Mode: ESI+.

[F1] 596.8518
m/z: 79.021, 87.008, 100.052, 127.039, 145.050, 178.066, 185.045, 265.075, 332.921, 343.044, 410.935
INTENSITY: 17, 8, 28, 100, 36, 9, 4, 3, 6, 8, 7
Small ions: 145.050 C6H9O4+, 127.039 C6H7O3+, 87.008 C3H3O3+. Retention 6.1 min.

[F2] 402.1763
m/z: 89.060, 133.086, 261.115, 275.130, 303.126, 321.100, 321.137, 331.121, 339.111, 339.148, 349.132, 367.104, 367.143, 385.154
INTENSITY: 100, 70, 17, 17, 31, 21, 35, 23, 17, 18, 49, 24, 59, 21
The ion is C18H28NO9+. A better scan would help confirm this. Retention 3.9 min.

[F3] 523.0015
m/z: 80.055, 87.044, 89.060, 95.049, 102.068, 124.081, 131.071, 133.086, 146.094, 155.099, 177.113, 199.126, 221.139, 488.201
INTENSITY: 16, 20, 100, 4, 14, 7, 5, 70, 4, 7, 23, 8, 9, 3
Small ions: 133.086 C6H13O3+, 89.060 C4H9O2+, 87.044 C4H7O2+. Often a marker: 133.086 (polyethylene glycol unit), 89.060 (polyethylene glycol unit); isomers are possible. Retention 6.1 min.

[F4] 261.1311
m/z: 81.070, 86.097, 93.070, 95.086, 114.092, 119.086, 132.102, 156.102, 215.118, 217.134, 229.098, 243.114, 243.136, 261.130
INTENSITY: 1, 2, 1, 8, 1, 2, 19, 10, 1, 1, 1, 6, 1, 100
The ion is C10H22NaO6+. Another ion of the same compound would help confirm this. Retention 2.2 min.

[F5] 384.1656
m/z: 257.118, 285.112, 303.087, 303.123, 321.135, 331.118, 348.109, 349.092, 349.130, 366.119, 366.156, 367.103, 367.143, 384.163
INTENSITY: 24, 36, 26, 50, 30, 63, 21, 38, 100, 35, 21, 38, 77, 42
Mass differences fit H2O to 366.156. Assigned ions: 331.118 C18H19O6+, 303.123 C17H19O5+, 303.087 C16H15O6+, 285.112 C17H17O4+. The ion is C18H26NO8+. Estimated probability 1.00. Retention 3.1 min.

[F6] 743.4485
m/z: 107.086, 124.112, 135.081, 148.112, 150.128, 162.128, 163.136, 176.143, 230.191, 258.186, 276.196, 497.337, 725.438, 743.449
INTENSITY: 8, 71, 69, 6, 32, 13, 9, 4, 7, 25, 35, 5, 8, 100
Mass differences fit H2O to 725.438. Formula candidates: C41H63N2O10+ 0.57. Top candidate: [M+H]+ of C41H62N2O10. Under C41H63N2O10+: main product ions: 276.196 C17H26NO2+, 258.186 C17H24NO+, 162.128 C11H16N+, 150.128 C10H16N+, 135.081 C9H11O+, 124.112 C8H14N+. Retention 6.1 min.

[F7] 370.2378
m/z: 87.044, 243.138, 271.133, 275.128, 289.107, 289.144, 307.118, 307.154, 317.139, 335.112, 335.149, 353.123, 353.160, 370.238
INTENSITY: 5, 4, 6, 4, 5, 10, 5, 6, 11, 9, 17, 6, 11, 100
Fragment formulas: 271.133 C17H19O3+, 243.138 C16H19O2+, 87.044 C4H7O2+. Ion formula probably C23H32NO3+. Retention 5.0 min.

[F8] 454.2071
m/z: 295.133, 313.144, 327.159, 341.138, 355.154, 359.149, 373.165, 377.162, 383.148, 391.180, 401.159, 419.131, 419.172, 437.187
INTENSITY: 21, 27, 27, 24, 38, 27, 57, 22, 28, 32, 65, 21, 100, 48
Main product ions: 401.159 C22H25O7+, 373.165 C21H25O6+, 355.154 C21H23O5+. Likely formula C22H28O9 ([M+NH4]+, ion C22H32NO9+). Class: Prenol lipids. Estimated probability 0.96. Retention 5.5 min.

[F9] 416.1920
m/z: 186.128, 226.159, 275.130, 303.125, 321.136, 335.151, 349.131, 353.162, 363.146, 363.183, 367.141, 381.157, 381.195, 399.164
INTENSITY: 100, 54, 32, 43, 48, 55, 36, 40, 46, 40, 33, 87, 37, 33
The ion is C19H30NO9+. A better scan would help confirm this. Retention 5.8 min.

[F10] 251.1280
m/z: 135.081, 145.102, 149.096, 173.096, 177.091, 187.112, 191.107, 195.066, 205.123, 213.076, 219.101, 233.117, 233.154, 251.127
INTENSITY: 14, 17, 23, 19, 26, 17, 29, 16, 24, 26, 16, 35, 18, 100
Mass differences fit H2O to 233.117, CH2O2 to 205.123, C2H4O2 to 191.107, CH2O2 + H2O to 187.112. Fragment formulas: 233.117 C14H17O3+, 205.123 C13H17O2+, 191.107 C12H15O2+, 177.091 C11H13O2+, 173.096 C12H13O+, 149.096 C10H13O+. Likely formula C14H18O4 ([M+H]+, ion C14H19O4+). Estimated probability 0.71. Retention 6.2 min.

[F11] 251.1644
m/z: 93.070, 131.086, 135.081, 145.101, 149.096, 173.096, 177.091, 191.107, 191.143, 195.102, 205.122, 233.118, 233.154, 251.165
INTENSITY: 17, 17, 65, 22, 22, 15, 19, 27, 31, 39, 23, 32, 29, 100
Mass differences fit H2O to 233.154, C2H6O to 205.122, C4H8 to 195.102, C2H4O2 to 191.143. Fragments: 195.102 C11H15O3+, 191.143 C13H19O+, 135.081 C9H11O+. Likely formula C15H22O3 ([M+H]+, ion C15H23O3+). Estimated probability 0.83. Retention 6.0 min.

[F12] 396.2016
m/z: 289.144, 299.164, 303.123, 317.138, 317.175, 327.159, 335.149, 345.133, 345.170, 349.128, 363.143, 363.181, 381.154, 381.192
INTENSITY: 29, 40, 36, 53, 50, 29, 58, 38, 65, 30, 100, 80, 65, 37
Main product ions: 335.149 C18H23O6+, 317.175 C19H25O4+, 317.138 C18H21O5+. Likely formula C20H26O7 ([M+NH4]+, ion C20H30NO7+). Estimated probability 0.86. Retention 6.2 min.

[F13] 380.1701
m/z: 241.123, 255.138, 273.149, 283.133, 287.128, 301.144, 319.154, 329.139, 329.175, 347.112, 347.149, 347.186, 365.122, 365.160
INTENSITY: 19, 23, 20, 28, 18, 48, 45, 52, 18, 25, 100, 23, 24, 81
Formula candidates: C19H26NO7+ 0.53. Top candidate: [M+NH4]+ of C19H22O7. Under C19H26NO7+: fragments: 319.154 C18H23O5+, 301.144 C18H21O4+, 283.133 C18H19O3+, 255.138 C17H19O2+. Retention 5.4 min.

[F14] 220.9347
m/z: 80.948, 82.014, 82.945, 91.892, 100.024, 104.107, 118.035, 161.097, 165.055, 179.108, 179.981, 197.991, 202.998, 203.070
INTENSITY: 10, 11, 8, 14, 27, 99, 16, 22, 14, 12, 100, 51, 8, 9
Mass differences fit C5H7NO3 to 91.892. Retention 0.6 min.

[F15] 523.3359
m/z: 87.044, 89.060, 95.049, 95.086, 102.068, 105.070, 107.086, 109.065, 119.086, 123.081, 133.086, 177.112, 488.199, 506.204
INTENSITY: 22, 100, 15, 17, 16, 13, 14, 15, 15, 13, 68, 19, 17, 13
Small ions: 133.086 C6H13O3+, 109.065 C7H9O+, 95.086 C7H11+, 89.060 C4H9O2+, 87.044 C4H7O2+. Often a marker: 133.086 (polyethylene glycol unit), 89.060 (polyethylene glycol unit); isomers are possible. Formula candidates: C26H48N2NaO7+ 0.24. Retention 6.1 min.

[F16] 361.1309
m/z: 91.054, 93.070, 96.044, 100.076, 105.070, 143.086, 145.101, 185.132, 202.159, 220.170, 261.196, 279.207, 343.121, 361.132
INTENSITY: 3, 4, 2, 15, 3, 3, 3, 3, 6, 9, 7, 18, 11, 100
Mass differences fit H2O to 343.121. Small ions: 143.086 C11H11+, 105.070 C8H9+, 100.076 C5H10NO+, 93.070 C7H9+, 91.054 C7H7+. Retention 4.1 min.

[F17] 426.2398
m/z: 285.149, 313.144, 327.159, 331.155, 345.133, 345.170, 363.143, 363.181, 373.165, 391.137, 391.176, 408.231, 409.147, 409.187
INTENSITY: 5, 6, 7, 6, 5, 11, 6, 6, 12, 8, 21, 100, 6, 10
Formula candidates: C22H37NO5P+ 0.73. Top candidate: [M+H]+ of C22H36NO5P. Retention 6.0 min.

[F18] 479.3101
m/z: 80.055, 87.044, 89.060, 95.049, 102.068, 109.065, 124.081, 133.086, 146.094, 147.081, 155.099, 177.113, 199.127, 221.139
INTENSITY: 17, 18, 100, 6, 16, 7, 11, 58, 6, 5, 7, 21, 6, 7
Small ions: 133.086 C6H13O3+, 109.065 C7H9O+, 95.049 C6H7O+, 89.060 C4H9O2+, 87.044 C4H7O2+. Often a marker: 133.086 (polyethylene glycol unit), 89.060 (polyethylene glycol unit); isomers are possible. Retention 5.9 min.

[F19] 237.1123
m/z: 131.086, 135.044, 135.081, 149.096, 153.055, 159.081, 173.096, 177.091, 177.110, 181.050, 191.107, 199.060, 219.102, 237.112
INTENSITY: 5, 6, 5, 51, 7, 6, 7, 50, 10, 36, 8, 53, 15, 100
Mass differences fit H2O to 219.102, CH2O2 to 191.107, C4H8 to 181.050, C2H4O2 to 177.091. Peaks explained: 219.102 C13H15O3+, 181.050 C9H9O4+, 177.091 C11H13O2+, 149.096 C10H13O+. The ion is C13H17O4+. Estimated probability 1.00. Retention 4.9 min.

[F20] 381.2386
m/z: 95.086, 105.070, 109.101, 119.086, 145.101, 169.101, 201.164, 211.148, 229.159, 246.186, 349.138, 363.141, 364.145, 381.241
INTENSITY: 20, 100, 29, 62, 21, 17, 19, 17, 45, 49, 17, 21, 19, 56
Small ions: 145.101 C11H13+, 119.086 C9H11+, 109.101 C8H13+, 105.070 C8H9+, 95.086 C7H11+. Formula candidates: C20H33N2O5+ 0.46. Retention 5.2 min.

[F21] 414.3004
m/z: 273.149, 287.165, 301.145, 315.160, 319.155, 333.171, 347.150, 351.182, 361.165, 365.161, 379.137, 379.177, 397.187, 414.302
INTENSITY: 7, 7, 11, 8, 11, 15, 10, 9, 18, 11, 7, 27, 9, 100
Unassigned. Retention 6.5 min.

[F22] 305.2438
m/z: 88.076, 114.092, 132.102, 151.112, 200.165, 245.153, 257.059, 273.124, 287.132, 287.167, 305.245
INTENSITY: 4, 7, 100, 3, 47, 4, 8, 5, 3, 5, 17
Ion formula probably C15H33N2O4+. Another ion of the same compound would help confirm this. Estimated probability 0.81. Retention 5.7 min.

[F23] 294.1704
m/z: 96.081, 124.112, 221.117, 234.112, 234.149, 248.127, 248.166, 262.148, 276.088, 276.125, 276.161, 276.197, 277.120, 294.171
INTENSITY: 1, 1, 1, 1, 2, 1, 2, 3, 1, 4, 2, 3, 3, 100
Mass differences fit H2O to 276.161, C2H4O2 to 234.149. The ion is C16H24NO4+. A better scan would help confirm this. Retention 0.7 min.

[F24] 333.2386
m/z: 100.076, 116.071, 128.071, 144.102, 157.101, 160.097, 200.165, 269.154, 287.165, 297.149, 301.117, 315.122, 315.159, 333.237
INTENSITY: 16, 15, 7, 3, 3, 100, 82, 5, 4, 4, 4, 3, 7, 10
Formula candidates: C16H33N2O5+ 0.52. Top candidate: [M+H]+ of C16H32N2O5. Under C16H33N2O5+: fragment formulas: 200.165 C11H22NO2+, 160.097 C7H14NO3+. Retention 6.5 min.

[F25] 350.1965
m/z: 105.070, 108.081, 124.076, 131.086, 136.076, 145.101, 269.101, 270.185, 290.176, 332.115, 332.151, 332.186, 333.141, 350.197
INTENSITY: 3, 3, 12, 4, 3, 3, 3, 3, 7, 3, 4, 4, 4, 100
Mass differences fit H2O to 332.186, C2H4O2 to 290.176. Assigned ions: 290.176 C17H24NO3+, 131.086 C10H11+, 124.076 C7H10NO+. Ion formula probably C19H28NO5+. Estimated probability 0.81. Retention 4.0 min.

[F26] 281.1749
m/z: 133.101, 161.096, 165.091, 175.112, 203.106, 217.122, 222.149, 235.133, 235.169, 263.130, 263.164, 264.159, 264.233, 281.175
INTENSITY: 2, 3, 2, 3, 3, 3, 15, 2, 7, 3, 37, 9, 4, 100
Mass differences fit H2O to 263.164, CH2O2 to 235.169. Fragments: 263.164 C16H23O3+, 235.169 C15H23O2+, 217.122 C14H17O2+, 161.096 C11H13O+. Likely formula C16H24O4 ([M+H]+, ion C16H25O4+). Estimated probability 0.90. Retention 5.3 min.

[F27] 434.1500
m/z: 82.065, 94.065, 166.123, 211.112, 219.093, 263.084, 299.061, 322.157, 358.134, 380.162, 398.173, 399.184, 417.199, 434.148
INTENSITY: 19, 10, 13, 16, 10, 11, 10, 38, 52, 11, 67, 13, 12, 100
Mass differences fit HCl to 398.173. Small ions: 166.123 C10H16NO+, 94.065 C6H8N+, 82.065 C5H8N+. Retention 6.3 min.

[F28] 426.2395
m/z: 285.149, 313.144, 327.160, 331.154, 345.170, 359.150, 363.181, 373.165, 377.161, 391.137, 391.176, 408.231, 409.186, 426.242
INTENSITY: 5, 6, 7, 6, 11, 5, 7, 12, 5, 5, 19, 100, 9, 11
Formula candidates: C22H37NO5P+ 0.64. Top candidate: [M+H]+ of C22H36NO5P. Retention 6.3 min.

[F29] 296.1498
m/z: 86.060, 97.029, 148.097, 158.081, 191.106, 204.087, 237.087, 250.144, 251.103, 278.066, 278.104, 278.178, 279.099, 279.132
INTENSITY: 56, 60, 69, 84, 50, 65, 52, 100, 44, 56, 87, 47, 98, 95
Mass differences fit CH2O2 to 250.144. Ion formula probably C15H22NO5+. A better scan would help confirm this. Estimated probability 0.74. Retention 0.8 min.

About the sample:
Source given for the study: Ocean Environmental Samples
Mass spectrometer: Q Exactive
Study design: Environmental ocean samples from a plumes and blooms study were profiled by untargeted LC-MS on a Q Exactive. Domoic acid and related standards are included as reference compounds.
Run details: method: Q Exactive LC-MS
Data set: 220420 PlumesBlooms EnvMetabOrbi
Tags: Ocean
